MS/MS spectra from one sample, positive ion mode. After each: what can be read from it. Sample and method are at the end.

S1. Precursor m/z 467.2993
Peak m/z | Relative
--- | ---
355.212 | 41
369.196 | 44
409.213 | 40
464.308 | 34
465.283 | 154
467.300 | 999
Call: Formula candidates: C24H44NaO7+ (50% of fragment height). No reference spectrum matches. It comes off at 405 s.

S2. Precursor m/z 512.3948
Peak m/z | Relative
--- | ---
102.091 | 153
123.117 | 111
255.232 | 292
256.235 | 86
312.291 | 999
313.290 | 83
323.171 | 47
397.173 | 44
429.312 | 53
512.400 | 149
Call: Fragments: 312.291 C19H38NO2+, 255.232 C16H31O2+, 123.117 C9H15+, 102.091 C5H12NO+. Ion C29H54NO6+, likely [M+H]+ of C29H53NO6; structure open. (p = 0.75). It comes off at 439 s.
Structure candidates for C29H53NO6 [M+H]+, most likely first: CCCCCCCCCCCCCC(=O)OCCN1C(C)(C)CC(OC(=O)CCC(=O)O)CC1(C)C (in silico) (17%) | not listed (83%)

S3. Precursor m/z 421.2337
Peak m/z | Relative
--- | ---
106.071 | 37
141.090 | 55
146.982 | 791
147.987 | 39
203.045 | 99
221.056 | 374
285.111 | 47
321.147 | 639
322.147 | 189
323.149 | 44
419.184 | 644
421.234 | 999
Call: Ion formula C18H39NaO7P+; adduct and structure open. A better scan would help confirm this. It comes off at 442 s.

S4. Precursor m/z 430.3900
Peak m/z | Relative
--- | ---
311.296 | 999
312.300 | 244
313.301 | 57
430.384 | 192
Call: Ion formula C25H52NO4+; adduct and structure open. It comes off at 486 s.

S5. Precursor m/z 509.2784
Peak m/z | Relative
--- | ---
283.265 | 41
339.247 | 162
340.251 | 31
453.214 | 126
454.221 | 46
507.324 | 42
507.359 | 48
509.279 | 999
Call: Best ion formula, uncertain: C29H43NaO4P+. Another ion of the same compound would help confirm this. It comes off at 496 s.

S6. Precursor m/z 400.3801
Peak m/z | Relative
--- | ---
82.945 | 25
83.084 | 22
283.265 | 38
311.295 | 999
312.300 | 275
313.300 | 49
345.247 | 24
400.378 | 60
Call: Ion formula C24H50NO3+; adduct and structure open. A better scan would help confirm this. (p = 0.94). It comes off at 498 s.

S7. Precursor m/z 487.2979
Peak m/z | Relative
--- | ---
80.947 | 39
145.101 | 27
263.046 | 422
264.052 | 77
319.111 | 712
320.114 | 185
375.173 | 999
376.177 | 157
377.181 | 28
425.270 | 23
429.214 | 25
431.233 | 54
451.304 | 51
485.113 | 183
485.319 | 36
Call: Peaks explained: 431.233 C25H36O4P+, 375.173 C21H28O4P+, 263.046 C13H12O4P+. Tentatively CC(C)(C)c1cc2c(c(C(C)(C)C)c1)OP(=O)(O)Oc1c(cc(C(C)(C)C)cc1C(C)(C)C)C2 (C29H43O4P, [M+H]+). (p = 0.58). It comes off at 500 s.
Structure candidates for C29H43O4P [M+H]+, most likely first: CC(C)(C)c1cc2c(c(C(C)(C)C)c1)OP(=O)(O)Oc1c(cc(C(C)(C)C)cc1C(C)(C)C)C2 (58%) | not listed (42%)

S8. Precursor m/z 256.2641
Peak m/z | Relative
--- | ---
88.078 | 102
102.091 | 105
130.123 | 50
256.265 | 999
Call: Fragment formulas: 130.123 C7H16NO+, 102.091 C5H12NO+. Ion C16H34NO+, likely [M+H]+ of C16H33NO; structure open. (p = 0.77). It comes off at 501 s.
Structure candidates for C16H33NO [M+H]+, most likely first: Palmitamide, CCCCCCCCCCCCCCCC(N)=O (30%) | N-tetradecylacetamide, CCCCCCCCCCCCCCNC(C)=O (11%) | N-(12-methyltridecyl)acetamide, CC(=O)NCCCCCCCCCCCC(C)C (9%) | 5-methyl-N-(7-methyloctyl)hexanamide, CC(C)CCCCCCNC(=O)CCCC(C)C (8%) | N-methylpentadecanamide, CCCCCCCCCCCCCCC(=O)NC (5%) | not listed (37%)

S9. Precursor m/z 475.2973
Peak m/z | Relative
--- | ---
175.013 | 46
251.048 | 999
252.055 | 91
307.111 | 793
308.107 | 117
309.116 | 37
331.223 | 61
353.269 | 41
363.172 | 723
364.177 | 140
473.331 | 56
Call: Fragment formulas: 363.172 C20H28O4P+, 307.111 C16H20O4P+. Ion C28H44O4P+, likely [M+H]+ of C28H43O4P; structure open. (p = 0.89). It comes off at 510 s.
Structure candidates for C28H43O4P [M+H]+, most likely first: bis(2,4-ditert-butylphenyl) hydrogen phosphate, CC(C)(C)c1ccc(OP(=O)(O)Oc2ccc(C(C)(C)C)cc2C(C)(C)C)c(C(C)(C)C)c1 (30%) | bis(2,6-ditert-butylphenyl) hydrogen phosphate, CC(C)(C)c1cccc(C(C)(C)C)c1OP(=O)(O)Oc1c(C(C)(C)C)cccc1C(C)(C)C (7%) | CC(C)(C)CC(C)(C)c1ccc(OP(=O)(O)Oc2ccc(C(C)(C)CC(C)(C)C)cc2)cc1 (4%) | bis(3,5-ditert-butylphenyl) hydrogen phosphate, CC(C)(C)c1cc(OP(=O)(O)Oc2cc(C(C)(C)C)cc(C(C)(C)C)c2)cc(C(C)(C)C)c1 (3%) | not listed (56%)

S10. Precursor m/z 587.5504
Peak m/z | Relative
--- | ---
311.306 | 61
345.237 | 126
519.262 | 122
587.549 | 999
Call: Ion formula C36H72N2NaO2+; adduct and structure open. Another ion of the same compound would help confirm this. It comes off at 515 s.

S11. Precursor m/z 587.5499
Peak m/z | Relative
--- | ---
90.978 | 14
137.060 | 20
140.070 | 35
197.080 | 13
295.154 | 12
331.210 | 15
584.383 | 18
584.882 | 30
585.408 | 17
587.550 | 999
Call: Ion formula C36H72N2NaO2+; adduct and structure open. Another ion of the same compound would help confirm this. It comes off at 537 s.

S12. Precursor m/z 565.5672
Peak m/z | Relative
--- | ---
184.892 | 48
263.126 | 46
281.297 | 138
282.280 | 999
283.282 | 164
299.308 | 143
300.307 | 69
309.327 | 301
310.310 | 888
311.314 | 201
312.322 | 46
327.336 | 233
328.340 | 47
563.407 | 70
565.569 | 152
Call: Likely N-[2-(hexadecanoylamino)ethyl]octadecanamide, CCCCCCCCCCCCCCCCCC(=O)NCCNC(=O)CCCCCCCCCCCCCCC or a close isomer (C36H72N2O2, [M+H]+). A better scan would help confirm this. (p = 0.73). It comes off at 556 s.
Structure candidates for C36H72N2O2 [M+H]+, most likely first: N-[2-(hexadecanoylamino)ethyl]octadecanamide, CCCCCCCCCCCCCCCCCC(=O)NCCNC(=O)CCCCCCCCCCCCCCC (73%) | not listed (27%)

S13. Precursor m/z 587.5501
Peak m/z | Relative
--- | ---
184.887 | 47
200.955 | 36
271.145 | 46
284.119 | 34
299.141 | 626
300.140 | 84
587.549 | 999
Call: Ion formula C36H72N2NaO2+; adduct and structure open. Another ion of the same compound would help confirm this. It comes off at 562 s.

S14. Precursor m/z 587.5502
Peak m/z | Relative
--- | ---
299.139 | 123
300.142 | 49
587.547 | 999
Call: Ion formula C36H72N2NaO2+; adduct and structure open. Another ion of the same compound would help confirm this. It comes off at 564 s.

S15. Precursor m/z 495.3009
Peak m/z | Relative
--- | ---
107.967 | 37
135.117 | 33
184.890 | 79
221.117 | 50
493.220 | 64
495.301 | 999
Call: Ion formula C29H45NaO3P+; adduct and structure open. Another ion of the same compound would help confirm this. It comes off at 588 s.

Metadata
Source: Homo sapiens
MS platform: maXis
Preparation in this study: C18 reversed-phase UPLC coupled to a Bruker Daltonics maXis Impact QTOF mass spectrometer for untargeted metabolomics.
Method: C18 RP-UPLC, Bruker maXis Impact
Data set: ONR Fecal match - ONR Plasma match
Repository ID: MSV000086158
